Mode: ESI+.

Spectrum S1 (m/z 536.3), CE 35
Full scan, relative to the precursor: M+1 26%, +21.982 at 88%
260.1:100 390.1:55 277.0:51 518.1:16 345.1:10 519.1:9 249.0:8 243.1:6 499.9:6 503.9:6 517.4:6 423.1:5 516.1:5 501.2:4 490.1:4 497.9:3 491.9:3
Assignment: Best ion formula, uncertain: C26H42N5O7+. The call may need more than this one scan. RT 26.3 min.

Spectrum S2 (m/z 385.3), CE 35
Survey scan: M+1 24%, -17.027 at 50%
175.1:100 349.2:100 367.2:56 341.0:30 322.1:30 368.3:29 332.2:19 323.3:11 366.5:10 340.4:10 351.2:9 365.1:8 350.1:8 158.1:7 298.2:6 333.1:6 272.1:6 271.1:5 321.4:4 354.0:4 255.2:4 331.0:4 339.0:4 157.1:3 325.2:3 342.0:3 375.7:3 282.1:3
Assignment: Best ion formula, uncertain: C21H37O6+. The call may need more than this one scan. RT 25.4 min.

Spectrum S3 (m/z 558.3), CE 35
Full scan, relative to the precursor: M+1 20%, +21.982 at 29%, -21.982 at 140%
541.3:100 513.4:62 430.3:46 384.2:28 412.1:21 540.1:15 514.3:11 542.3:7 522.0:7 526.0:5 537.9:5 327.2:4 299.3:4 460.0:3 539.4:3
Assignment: Best ion formula, uncertain: C27H44NO11+. The call may need more than this one scan. RT 26.6 min.

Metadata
Organism: Homo sapiens
Acquired on: Thermo LTQ XL
Sample: fraction: gel slice 13; method: gel loaded with 175ug_Peptide; material: sweat; treatment: exercise on treadmill; chromatography: Reversed phase; Easy-Spray PepMap 50µm x 150µm, 100Å, 2µm
Dataset: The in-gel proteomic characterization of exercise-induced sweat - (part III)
